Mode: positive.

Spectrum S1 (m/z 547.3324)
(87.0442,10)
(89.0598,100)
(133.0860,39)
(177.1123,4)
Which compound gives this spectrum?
Likely dodecaethylene glycol, OCCOCCOCCOCCOCCOCCOCCOCCOCCOCCOCCOCCO (C24H50O13, [M+H]+). Estimated probability 0.84. Elutes at 12.8 min.
Peak assignments: 87.0442 C4H7O2+; 89.0598 C4H9O2+ (piece *CCOCCO); 133.0860 C6H13O3+ (piece *CCOCCOCCO)
Chance of each structure for C24H50O13 [M+H]+: dodecaethylene glycol, OCCOCCOCCOCCOCCOCCOCCOCCOCCOCCOCCOCCO (84%); other (16%)

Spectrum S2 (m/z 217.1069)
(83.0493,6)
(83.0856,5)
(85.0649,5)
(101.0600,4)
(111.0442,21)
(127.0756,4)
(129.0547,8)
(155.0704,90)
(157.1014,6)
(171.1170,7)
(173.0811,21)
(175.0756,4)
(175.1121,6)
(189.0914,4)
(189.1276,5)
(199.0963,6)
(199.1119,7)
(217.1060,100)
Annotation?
C10H17O5+; most likely C10H16O5 as [M+H]+. No structure assigned. Estimated probability 0.79. Elutes at 12.8 min.
Peak assignments: 83.0493 C5H7O+ (C5H10O4 lost); 83.0856 C6H11+ (C4H6O5 lost); 85.0649 C5H9O+ (C5H8O4 lost); 101.0600 C5H9O2+ (C5H8O3 lost); 111.0442 C6H7O2+ (C4H10O3 lost); 127.0756 C7H11O2+ (C3H6O3 lost); 129.0547 C6H9O3+ (C4H8O2 lost); 155.0704 C8H11O3+ (C2H6O2 lost); 173.0811 C8H13O4+ (C2H4O lost); 199.0963 C10H15O4+ (H2O lost); 217.1060 C10H17O5+ (precursor)
Chance of each structure: Lactone G (AA-DEG), O=C1CCCCC(=O)OCCOCCO1 as [M+H]+ (21%); bis(2-hydroxyethyl) hexanedioate, O=C(CCCCC(=O)OCCO)OCCO as [M+H-H2O]+ (6%); other (73%)

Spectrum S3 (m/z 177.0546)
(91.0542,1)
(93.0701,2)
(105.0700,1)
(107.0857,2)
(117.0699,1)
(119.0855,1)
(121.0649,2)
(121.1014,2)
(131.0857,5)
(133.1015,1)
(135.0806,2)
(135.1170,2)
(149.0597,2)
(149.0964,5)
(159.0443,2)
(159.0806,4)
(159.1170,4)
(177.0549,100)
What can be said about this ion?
Best ion formula, uncertain: C10H9O3+. Elutes at 12.9 min.

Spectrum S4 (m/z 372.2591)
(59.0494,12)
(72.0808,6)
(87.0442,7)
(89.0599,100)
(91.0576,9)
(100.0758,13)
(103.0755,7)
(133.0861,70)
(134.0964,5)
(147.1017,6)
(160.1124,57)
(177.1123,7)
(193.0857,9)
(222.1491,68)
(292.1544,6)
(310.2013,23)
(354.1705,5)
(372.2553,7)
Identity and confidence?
Best ion formula, uncertain: C16H38NO8+. A better scan would help confirm this. Estimated probability 0.79. Elutes at 12.9 min.
Peak assignments: 59.0494 C3H7O+; 87.0442 C4H7O2+; 89.0599 C4H9O2+; 103.0755 C5H11O2+; 133.0861 C6H13O3+; 147.1017 C7H15O3+; 160.1124 C11H14N+; 177.1123 C8H17O4+ (C8H21NO4 lost); 193.0857 C11H13O3+ (C5H25NO5 lost); 372.2553 C16H38NO8+ (precursor)

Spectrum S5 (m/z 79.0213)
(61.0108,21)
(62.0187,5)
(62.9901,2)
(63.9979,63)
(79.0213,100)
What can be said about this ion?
Dimethyl sulfoxide, C[S+](C)[O-]; C2H6OS, [M+H]+. No standard was run. Estimated probability 0.90. Elutes at 12.9 min.
Peak assignments: 61.0108 C2H5S+ (H2O lost); 79.0213 C2H7OS+ (precursor)
Chance of each structure for C2H6OS [M+H]+: Dimethyl sulfoxide, C[S+](C)[O-] (90%); other (10%)

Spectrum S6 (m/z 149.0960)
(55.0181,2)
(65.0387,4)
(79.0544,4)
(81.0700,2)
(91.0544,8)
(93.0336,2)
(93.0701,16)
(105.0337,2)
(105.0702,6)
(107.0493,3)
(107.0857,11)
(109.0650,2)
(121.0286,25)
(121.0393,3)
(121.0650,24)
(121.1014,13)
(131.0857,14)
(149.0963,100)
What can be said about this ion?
The ion is C10H13O+. Estimated probability 1.00. Elutes at 12.9 min.
Peak assignments: 55.0181 C3H3O+ (C7H10 lost); 65.0387 C5H5+ (C5H8O lost); 79.0544 C6H7+ (C4H6O lost); 81.0700 C6H9+ (C4H4O lost); 91.0544 C7H7+ (C3H6O lost); 93.0336 C6H5O+ (C4H8 lost); 93.0701 C7H9+ (C3H4O lost); 105.0337 C7H5O+ (C3H8 lost); 105.0702 C8H9+ (C2H4O lost); 107.0493 C7H7O+ (C3H6 lost); 107.0857 C8H11+ (C2H2O lost); 109.0650 C7H9O+ (C3H4 lost); 121.0650 C8H9O+ (C2H4 lost); 121.1014 C9H13+ (CO lost); 131.0857 C10H11+ (H2O lost); 149.0963 C10H13O+ (precursor)

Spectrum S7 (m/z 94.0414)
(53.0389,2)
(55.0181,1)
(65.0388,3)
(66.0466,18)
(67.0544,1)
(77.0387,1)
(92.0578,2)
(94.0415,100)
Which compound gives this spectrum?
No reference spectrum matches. No confident formula. Mass differences fit CO to 66.0466. Fragments with one fitting formula: 65.0388 C5H5+, 53.0389 C4H5+. Elutes at 12.9 min.

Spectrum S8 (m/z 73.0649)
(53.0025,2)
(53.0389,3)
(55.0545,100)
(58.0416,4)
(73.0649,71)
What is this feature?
C4H9O+; most likely C4H8O as [M+H]+. No structure assigned. Estimated probability 0.95. Elutes at 12.9 min.
Peak assignments: 55.0545 C4H7+ (H2O lost); 73.0649 C4H9O+ (precursor)
Chance of each structure for C4H8O [M+H]+: Butanone, CCC(C)=O (47%); 2-methylpropanal, CC(C)C=O (11%); other (42%)

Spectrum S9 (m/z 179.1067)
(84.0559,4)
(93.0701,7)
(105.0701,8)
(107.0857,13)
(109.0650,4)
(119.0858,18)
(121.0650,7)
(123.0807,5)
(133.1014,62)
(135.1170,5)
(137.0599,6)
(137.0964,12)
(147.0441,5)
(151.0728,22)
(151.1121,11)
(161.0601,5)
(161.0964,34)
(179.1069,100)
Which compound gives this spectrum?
C11H15O2+; most likely C11H14O2 as [M+H]+. No structure assigned. Estimated probability 0.77. Elutes at 13.0 min.
Peak assignments: 93.0701 C7H9+ (C4H6O2 lost); 105.0701 C8H9+ (C3H6O2 lost); 107.0857 C8H11+ (C3H4O2 lost); 109.0650 C7H9O+ (C4H6O lost); 119.0858 C9H11+ (C2H4O2 lost); 121.0650 C8H9O+ (C3H6O lost); 123.0807 C8H11O+ (C3H4O lost); 133.1014 C10H13+ (CH2O2 lost); 135.1170 C10H15+ (CO2 lost); 137.0599 C8H9O2+ (C3H6 lost); 137.0964 C9H13O+ (C2H2O lost); 151.1121 C10H15O+ (CO lost); 161.0964 C11H13O+ (H2O lost); 179.1069 C11H15O2+ (precursor)
Chance of each structure: Loliolide, CC1(C)CC(O)CC2(C)OC(=O)C=C12 as [M+H-H2O]+ (19%); 4a,7-dimethyl-6,8a-dihydro-5H-chromen-2-one, CC1=CC2OC(=O)C=CC2(C)CC1 as [M+H]+ (4%); other (77%)

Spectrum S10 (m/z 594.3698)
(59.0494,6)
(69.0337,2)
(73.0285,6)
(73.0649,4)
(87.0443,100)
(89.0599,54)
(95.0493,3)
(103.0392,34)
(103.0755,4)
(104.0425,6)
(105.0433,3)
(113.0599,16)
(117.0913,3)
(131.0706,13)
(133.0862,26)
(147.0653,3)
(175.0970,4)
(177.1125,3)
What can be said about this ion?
Best ion formula, uncertain: C25H56NO14+. A better scan would help confirm this. Estimated probability 0.70. Elutes at 13.0 min.
Peak assignments: 59.0494 C3H7O+; 73.0285 C3H5O2+; 87.0443 C4H7O2+; 89.0599 C4H9O2+; 103.0392 C4H7O3+; 103.0755 C5H11O2+; 113.0599 C6H9O2+; 131.0706 C6H11O3+; 133.0862 C6H13O3+
Chance of each structure for C25H52O14 [M+NH4]+: COC(O)COCCOCCOCCOCCOCCOCCOCCOCCOCCOCCOCCO (10%); other (90%)

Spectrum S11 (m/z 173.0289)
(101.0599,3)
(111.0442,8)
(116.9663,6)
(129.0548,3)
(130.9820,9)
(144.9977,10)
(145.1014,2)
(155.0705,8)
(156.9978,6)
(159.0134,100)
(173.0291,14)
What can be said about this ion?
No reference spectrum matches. No confident formula. Elutes at 13.0 min.

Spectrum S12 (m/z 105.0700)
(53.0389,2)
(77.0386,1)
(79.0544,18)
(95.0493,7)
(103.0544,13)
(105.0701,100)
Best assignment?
The ion is C8H9+. Elutes at 13.0 min.

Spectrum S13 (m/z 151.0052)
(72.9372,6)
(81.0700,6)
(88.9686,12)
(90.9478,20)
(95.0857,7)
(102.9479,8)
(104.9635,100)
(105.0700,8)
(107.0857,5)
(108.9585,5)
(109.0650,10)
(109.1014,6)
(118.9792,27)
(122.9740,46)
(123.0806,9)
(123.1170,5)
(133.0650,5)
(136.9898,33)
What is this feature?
Likely inorganic or metal-containing ion. Estimated probability 0.80. Elutes at 13.0 min.

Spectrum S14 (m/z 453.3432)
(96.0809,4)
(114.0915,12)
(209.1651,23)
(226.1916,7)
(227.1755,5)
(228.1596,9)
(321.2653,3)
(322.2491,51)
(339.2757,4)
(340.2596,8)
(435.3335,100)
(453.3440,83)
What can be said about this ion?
Tentatively O=C1CCCCCNC(=O)CCCCCNC(=O)CCCCCNC(=O)CCCCCN1 (C24H44N4O4, [M+H]+). Estimated probability 0.64. Elutes at 13.0 min.
Peak assignments: 114.0915 C6H12NO+; 209.1651 C12H21N2O+; 226.1916 C12H24N3O+; 227.1755 C12H23N2O2+; 228.1596 C12H22NO3+; 322.2491 C18H32N3O2+ (C6H13NO2 lost); 339.2757 C18H35N4O2+ (C6H10O2 lost); 340.2596 C18H34N3O3+ (C6H11NO lost); 435.3335 C24H43N4O3+ (H2O lost); 453.3440 C24H45N4O4+ (precursor)
Chance of each structure for C24H44N4O4 [M+H]+: O=C1CCCCCNC(=O)CCCCCNC(=O)CCCCCNC(=O)CCCCCN1 (64%); other (36%)

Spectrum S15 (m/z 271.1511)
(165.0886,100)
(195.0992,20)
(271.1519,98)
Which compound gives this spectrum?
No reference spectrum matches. No confident formula. Elutes at 13.0 min.

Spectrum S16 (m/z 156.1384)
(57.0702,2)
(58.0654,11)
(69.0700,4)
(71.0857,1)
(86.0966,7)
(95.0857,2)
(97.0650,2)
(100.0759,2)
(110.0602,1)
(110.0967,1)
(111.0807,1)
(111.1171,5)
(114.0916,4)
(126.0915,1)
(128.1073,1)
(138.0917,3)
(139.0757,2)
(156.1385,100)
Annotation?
Likely the lipid FA 9:1 amide (C9H17NO, [M+H]+). Estimated probability 0.75. Elutes at 13.0 min.
Peak assignments: 57.0702 C4H9+ (C5H9NO lost); 58.0654 C3H8N+ (C6H10O lost); 69.0700 C5H9+ (C4H9NO lost); 71.0857 C5H11+ (C4H7NO lost); 86.0966 C5H12N+ (C4H6O lost); 95.0857 C7H11+ (C2H7NO lost); 97.0650 C6H9O+ (C3H9N lost); 100.0759 C5H10NO+ (C4H8 lost); 110.0967 C7H12N+ (C2H6O lost); 111.0807 C7H11O+ (C2H7N lost); 111.1171 C8H15+ (CH3NO lost); 114.0916 C6H12NO+ (C3H6 lost); 126.0915 C7H12NO+ (C2H6 lost); 128.1073 C7H14NO+ (C2H4 lost); 156.1385 C9H18NO+ (precursor)

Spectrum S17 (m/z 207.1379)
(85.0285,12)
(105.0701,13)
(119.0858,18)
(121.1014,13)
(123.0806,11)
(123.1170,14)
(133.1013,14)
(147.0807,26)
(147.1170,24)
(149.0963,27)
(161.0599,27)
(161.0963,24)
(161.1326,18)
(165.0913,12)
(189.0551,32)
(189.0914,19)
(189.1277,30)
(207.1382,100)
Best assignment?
The ion is C13H19O2+. Estimated probability 0.99. Elutes at 13.0 min.
Peak assignments: 85.0285 C4H5O2+ (C9H14 lost); 105.0701 C8H9+ (C5H10O2 lost); 119.0858 C9H11+ (C4H8O2 lost); 121.1014 C9H13+ (C4H6O2 lost); 123.0806 C8H11O+ (C5H8O lost); 123.1170 C9H15+ (C4H4O2 lost); 133.1013 C10H13+ (C3H6O2 lost); 147.0807 C10H11O+ (C3H8O lost); 147.1170 C11H15+ (C2H4O2 lost); 149.0963 C10H13O+ (C3H6O lost); 161.0963 C11H13O+ (C2H6O lost); 161.1326 C12H17+ (CH2O2 lost); 165.0913 C10H13O2+ (C3H6 lost); 189.1277 C13H17O+ (H2O lost); 207.1382 C13H19O2+ (precursor)

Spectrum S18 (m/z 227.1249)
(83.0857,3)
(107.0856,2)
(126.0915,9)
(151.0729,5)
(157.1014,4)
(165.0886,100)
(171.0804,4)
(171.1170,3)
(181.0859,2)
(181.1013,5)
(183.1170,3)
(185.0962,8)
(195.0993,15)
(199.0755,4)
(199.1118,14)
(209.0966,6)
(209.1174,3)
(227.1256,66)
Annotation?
Best ion formula, uncertain: C10H20NaO4+. The call may need more than this one scan. Estimated probability 0.51. Elutes at 13.1 min.
Peak assignments: 151.0729 C7H12NaO2+ (C3H8O2 lost); 165.0886 C8H14NaO2+ (C2H6O2 lost); 195.0993 C9H16NaO3+ (CH4O lost); 227.1256 C10H20NaO4+ (precursor)

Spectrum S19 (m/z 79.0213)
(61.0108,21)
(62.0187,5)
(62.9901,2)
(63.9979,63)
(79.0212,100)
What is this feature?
Dimethyl sulfoxide, C[S+](C)[O-]; C2H6OS, [M+H]+. No standard was run. Estimated probability 0.90. Elutes at 13.1 min.
Peak assignments: 61.0108 C2H5S+ (H2O lost); 79.0212 C2H7OS+ (precursor)
Chance of each structure for C2H6OS [M+H]+: Dimethyl sulfoxide, C[S+](C)[O-] (90%); other (10%)

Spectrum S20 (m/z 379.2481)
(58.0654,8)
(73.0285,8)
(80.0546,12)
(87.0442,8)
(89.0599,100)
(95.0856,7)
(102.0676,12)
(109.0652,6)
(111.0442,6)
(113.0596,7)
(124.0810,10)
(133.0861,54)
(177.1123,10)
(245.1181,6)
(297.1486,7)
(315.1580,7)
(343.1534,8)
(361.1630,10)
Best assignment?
C22H35O5+; most likely C22H34O5 as [M+H]+. No structure assigned. Estimated probability 0.84. Elutes at 13.1 min.
Peak assignments: 73.0285 C3H5O2+; 87.0442 C4H7O2+; 95.0856 C7H11+; 109.0652 C7H9O+; 111.0442 C6H7O2+; 113.0596 C6H9O2+

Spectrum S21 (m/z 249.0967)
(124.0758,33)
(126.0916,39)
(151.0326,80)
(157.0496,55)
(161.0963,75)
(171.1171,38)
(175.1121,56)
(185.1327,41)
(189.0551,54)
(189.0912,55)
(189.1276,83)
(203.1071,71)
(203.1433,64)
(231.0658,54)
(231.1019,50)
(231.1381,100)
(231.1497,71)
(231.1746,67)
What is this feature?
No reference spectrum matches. No confident formula. Fragments with one fitting formula: 126.0916 C7H12NO+, 124.0758 C7H10NO+. Elutes at 13.1 min.

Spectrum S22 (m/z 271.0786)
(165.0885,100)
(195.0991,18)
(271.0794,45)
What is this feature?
Best ion formula, uncertain: C10H16NaO7+. Estimated probability 0.58. Elutes at 13.1 min.
Peak assignments: 165.0885 C8H14NaO2+ (C2H2O5 lost); 271.0794 C10H16NaO7+ (precursor)
Chance of each structure for C10H16O7 [M+Na]+: 5-ethoxy-3-ethoxycarbonyl-3-hydroxy-5-oxopentanoic acid, CCOC(=O)CC(O)(CC(=O)O)C(=O)OCC (6%); triethyl hydroxymethanetricarboxylate, CCOC(=O)C(O)(C(=O)OCC)C(=O)OCC (5%); other (89%)

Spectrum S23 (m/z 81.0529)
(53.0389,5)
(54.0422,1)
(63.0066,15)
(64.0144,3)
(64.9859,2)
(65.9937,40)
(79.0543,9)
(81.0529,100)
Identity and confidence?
Best ion formula, uncertain: C5H6N+. The selected precursor is its M+1 isotope peak. Elutes at 13.1 min.

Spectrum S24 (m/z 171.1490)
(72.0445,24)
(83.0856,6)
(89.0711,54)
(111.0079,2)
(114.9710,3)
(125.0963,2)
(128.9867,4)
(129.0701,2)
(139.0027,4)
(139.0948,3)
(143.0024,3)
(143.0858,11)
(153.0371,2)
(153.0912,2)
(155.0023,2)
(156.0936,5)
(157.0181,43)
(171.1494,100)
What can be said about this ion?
Tentatively 3-Cyclohexyl-1,1-dimethylurea, CN(C)C(=O)NC1CCCCC1 or a related isomer (C9H18N2O, [M+H]+). Estimated probability 0.56. Elutes at 13.2 min.
Peak assignments: 72.0445 C3H6NO+ (C6H13N lost); 83.0856 C6H11+ (C3H8N2O lost); 89.0711 C3H9N2O+ (C6H10 lost); 125.0963 C8H13O+ (CH6N2 lost); 171.1494 C9H19N2O+ (precursor)
Chance of each structure for C9H18N2O [M+H]+: 3-Cyclohexyl-1,1-dimethylurea, CN(C)C(=O)NC1CCCCC1 (28%); other (72%)

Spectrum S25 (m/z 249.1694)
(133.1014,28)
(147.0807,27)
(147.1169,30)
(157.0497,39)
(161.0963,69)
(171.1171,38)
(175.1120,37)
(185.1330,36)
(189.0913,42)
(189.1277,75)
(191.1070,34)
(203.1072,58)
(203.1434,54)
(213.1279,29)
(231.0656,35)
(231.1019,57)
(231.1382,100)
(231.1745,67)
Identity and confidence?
Best ion formula, uncertain: C12H25O5+. The call may need more than this one scan. Elutes at 13.2 min.

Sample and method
MS platform: Q Exactive HF
Method: LC-HRMS Q Exactive HF, positive mode
Setting: river, Luxembourg monitoring
Extract: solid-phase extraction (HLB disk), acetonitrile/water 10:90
Material: river surface water
Title: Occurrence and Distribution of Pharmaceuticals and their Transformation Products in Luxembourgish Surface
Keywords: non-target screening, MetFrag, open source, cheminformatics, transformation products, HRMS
